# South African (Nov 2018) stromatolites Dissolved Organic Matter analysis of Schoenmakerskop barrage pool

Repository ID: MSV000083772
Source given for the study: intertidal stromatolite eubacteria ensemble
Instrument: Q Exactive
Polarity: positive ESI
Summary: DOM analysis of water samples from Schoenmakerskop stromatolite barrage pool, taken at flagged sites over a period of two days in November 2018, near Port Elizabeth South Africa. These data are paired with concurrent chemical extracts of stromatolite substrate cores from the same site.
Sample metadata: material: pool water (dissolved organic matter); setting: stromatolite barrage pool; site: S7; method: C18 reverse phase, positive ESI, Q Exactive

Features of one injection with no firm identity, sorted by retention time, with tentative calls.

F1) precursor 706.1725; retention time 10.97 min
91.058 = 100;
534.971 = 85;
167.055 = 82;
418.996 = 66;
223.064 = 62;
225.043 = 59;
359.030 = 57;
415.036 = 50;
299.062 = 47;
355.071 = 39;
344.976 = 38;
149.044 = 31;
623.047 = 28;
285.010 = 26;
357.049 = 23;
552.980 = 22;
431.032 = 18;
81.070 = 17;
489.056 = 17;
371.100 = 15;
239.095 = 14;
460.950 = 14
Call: Reads as siloxane background ion. A better scan would help confirm this.

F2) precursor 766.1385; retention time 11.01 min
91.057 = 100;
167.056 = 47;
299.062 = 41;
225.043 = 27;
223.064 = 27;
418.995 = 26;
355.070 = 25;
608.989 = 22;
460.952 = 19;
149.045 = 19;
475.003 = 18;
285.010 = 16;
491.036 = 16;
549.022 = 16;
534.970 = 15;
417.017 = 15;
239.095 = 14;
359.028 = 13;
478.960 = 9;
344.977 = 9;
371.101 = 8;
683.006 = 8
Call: Reads as siloxane background ion.

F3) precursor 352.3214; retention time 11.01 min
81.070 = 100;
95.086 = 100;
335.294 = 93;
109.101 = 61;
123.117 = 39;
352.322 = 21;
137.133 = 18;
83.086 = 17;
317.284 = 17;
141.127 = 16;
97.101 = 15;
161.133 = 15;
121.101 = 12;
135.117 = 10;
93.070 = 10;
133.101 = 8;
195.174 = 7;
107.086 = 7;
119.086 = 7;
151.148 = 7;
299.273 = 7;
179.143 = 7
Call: Tentatively the lipid FA 22:3 (C22H38O2, [M+NH4]+).
Peaks:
- 81.070 C6H9+
- 83.086 C6H11+
- 93.070 C7H9+
- 95.086 C7H11+
- 97.101 C7H13+
- 107.086 C8H11+
- 109.101 C8H13+
- 119.086 C9H11+
- 123.117 C9H15+
- 135.117 C10H15+
- 137.133 C10H17+
- 141.127 C9H17O+
- 151.148 C11H19+
- 161.133 C12H17+
- 179.143 C12H19O+
- 195.174 C13H23O+
- 299.273 C22H35+ loss of 2 H2O + NH3
- 317.284 C22H37O+ loss of H2O + NH3
- 335.294 C22H39O2+ loss of NH3
- 352.322 C22H42NO2+ precursor

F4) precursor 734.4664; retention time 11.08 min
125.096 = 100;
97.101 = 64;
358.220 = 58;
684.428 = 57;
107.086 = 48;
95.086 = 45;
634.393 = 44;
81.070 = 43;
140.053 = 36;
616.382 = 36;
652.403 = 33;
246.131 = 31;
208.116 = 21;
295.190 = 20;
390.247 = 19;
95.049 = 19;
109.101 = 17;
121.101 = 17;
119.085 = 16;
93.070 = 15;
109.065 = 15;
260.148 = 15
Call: Fragments with one fitting formula: 125.096 C8H13O+, 119.085 C9H11+, 109.101 C8H13+, 109.065 C7H9O+, 107.086 C8H11+, 97.101 C7H13+, 95.086 C7H11+, 95.049 C6H7O+, 93.070 C7H9+, 81.070 C6H9+. Formula candidates: C41H68NO8S+ (100% of fragment height).

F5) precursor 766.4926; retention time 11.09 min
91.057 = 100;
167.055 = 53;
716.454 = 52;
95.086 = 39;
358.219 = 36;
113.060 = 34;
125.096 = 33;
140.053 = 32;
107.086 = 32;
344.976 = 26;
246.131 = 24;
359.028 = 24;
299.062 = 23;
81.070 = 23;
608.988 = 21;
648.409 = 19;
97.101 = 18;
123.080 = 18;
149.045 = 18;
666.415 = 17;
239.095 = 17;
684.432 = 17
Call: Fragments with one fitting formula: 125.096 C8H13O+, 113.060 C6H9O2+, 107.086 C8H11+, 97.101 C7H13+, 95.086 C7H11+, 81.070 C6H9+.

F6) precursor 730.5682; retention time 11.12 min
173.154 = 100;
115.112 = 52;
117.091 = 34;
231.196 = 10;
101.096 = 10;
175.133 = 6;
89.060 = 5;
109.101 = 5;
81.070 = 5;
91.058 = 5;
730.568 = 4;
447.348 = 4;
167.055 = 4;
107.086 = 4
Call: C37H80NO12+; most likely C37H76O12 as [M+NH4]+. No structure assigned. Class: Organooxygen compounds.
Peaks:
- 81.070 C6H9+
- 89.060 C4H9O2+
- 101.096 C6H13O+
- 107.086 C8H11+
- 109.101 C8H13+
- 115.112 C7H15O+
- 117.091 C6H13O2+
- 167.055 C5H11O6+
- 173.154 C10H21O2+
- 175.133 C9H19O3+
- 231.196 C13H27O3+
- 730.568 C37H80NO12+ precursor
Ranked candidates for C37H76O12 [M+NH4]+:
- CCCCOCC(C)OCC(C)OCC(C)OCC(C)OCC(C)OCC(C)OCC(C)OCC(C)OCC(C)OCC(C)OCC(C)O 0.38
- CCCCOC(C)COC(C)COC(C)COC(C)COC(C)COC(C)COC(C)COC(C)COC(C)COC(C)COC(C)CO 0.13
- CCCCOCCCOCCCOCCCOCCCOCCCOCCCOCCCOCCCOCCCOCCCOCCCO 0.03
- other 0.46

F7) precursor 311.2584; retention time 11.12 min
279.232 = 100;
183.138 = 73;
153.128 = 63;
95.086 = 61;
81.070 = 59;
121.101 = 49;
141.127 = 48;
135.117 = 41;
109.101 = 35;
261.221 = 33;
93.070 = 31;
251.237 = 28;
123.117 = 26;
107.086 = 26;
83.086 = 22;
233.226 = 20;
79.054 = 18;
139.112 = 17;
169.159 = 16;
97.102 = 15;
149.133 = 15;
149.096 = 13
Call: Tentatively the lipid FA 18:2;O methyl ester (C19H34O3, [M+H]+).
Peaks:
- 79.054 C6H7+
- 81.070 C6H9+
- 83.086 C6H11+
- 93.070 C7H9+
- 95.086 C7H11+
- 97.102 C7H13+
- 107.086 C8H11+
- 109.101 C8H13+
- 123.117 C9H15+
- 135.117 C10H15+
- 139.112 C9H15O+
- 141.127 C9H17O+
- 149.096 C10H13O+
- 149.133 C11H17+
- 153.128 C10H17O+
- 169.159 C11H21O+
- 183.138 C11H19O2+
- 233.226 C17H29+ loss of C2H6O3
- 251.237 C17H31O+ loss of C2H4O2
- 261.221 C18H29O+ loss of CH6O2
- 279.232 C18H31O2+ loss of CH4O

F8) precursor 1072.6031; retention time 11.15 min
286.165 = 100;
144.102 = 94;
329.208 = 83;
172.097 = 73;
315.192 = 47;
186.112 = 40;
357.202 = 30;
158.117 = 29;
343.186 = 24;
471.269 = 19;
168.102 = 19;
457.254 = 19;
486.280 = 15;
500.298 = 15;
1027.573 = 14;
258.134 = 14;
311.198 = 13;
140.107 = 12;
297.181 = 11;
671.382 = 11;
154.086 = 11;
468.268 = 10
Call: C50H86N7O18+; most likely C50H82N6O18 as [M+NH4]+. No structure assigned. Class: Peptidomimetics.
Peaks:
- 140.107 C8H14NO+
- 144.102 C7H14NO2+
- 154.086 C8H12NO2+
- 158.117 C8H16NO2+
- 168.102 C9H14NO2+
- 172.097 C8H14NO3+
- 186.112 C9H16NO3+
- 258.134 C12H20NO5+
- 286.165 C14H24NO5+
- 297.181 C15H25N2O4+
- 311.198 C17H23N6+
- 671.382 C27H55N6O13+

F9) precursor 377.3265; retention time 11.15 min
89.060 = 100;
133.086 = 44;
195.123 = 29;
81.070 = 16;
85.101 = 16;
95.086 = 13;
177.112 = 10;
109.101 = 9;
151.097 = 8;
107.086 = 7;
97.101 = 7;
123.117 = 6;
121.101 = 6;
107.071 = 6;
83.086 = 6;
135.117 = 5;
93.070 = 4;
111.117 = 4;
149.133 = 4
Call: Tentatively 2-[2-[2-(2-tridecoxyethoxy)ethoxy]ethoxy]ethanol, CCCCCCCCCCCCCOCCOCCOCCOCCO or a related isomer (C21H44O5, [M+H]+). Class: Organooxygen compounds.
Peaks:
- 81.070 C6H9+
- 83.086 C6H11+
- 85.101 C6H13+
- 93.070 C7H9+
- 95.086 C7H11+
- 97.101 C7H13+
- 107.071 C4H11O3+
- 107.086 C8H11+
- 109.101 C8H13+
- 111.117 C8H15+
- 123.117 C9H15+
- 135.117 C10H15+
- 149.133 C11H17+
- 151.097 C6H15O4+
- 195.123 C8H19O5+
Ranked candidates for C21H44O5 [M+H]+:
- 2-[2-[2-(2-tridecoxyethoxy)ethoxy]ethoxy]ethanol, CCCCCCCCCCCCCOCCOCCOCCOCCO 0.60
- other 0.40

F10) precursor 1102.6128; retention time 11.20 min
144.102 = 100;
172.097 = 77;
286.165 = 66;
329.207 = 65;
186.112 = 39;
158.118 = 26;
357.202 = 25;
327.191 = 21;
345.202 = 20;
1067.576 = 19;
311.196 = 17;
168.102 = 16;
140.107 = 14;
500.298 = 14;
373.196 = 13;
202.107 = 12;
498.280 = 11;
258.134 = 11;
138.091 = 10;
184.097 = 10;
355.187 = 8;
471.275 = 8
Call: Precursor loses H2O + NH3 to 1067.576. Fragments with one fitting formula: 172.097 C8H14NO3+, 158.118 C8H16NO2+, 144.102 C7H14NO2+, 140.107 C8H14NO+, 138.091 C8H12NO+.

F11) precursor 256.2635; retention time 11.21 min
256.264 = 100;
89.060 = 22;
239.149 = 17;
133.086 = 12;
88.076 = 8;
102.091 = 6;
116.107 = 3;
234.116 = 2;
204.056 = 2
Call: The ion is C16H34NO+. A better scan would help confirm this.

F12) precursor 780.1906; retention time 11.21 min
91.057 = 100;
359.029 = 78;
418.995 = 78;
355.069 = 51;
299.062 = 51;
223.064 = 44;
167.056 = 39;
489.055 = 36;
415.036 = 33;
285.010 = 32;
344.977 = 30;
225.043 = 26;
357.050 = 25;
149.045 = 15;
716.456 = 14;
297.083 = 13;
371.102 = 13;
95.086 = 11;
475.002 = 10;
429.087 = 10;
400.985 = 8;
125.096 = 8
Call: Reads as siloxane background ion.

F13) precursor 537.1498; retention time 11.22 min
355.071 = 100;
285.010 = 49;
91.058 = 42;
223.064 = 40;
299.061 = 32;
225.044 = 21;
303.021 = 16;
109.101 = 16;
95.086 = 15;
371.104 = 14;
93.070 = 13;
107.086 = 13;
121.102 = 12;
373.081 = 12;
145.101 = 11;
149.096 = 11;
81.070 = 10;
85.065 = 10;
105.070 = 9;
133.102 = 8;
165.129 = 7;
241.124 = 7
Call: Reads as siloxane background ion.

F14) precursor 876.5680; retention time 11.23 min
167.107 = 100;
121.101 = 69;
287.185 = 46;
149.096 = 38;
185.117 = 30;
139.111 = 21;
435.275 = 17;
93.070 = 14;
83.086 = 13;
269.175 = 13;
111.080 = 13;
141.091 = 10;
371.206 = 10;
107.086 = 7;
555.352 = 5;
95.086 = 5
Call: Ion formula probably C45H82NO15+.
Peaks:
- 83.086 C6H11+
- 93.070 C7H9+
- 95.086 C7H11+
- 107.086 C8H11+
- 111.080 C7H11O+
- 139.111 C9H15O+
- 141.091 C8H13O2+
- 149.096 C10H13O+
- 167.107 C10H15O2+
- 185.117 C10H17O3+
- 269.175 C15H25O4+
- 287.185 C15H27O5+
- 371.206 C19H31O7+
- 435.275 C25H39O6+
- 555.352 C30H51O9+

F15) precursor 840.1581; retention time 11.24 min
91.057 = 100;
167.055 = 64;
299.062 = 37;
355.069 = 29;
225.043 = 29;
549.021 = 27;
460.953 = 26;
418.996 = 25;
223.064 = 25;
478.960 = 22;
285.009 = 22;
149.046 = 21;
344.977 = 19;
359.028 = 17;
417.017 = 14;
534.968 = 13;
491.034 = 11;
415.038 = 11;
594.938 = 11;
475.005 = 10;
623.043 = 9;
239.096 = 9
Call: Reads as siloxane background ion.
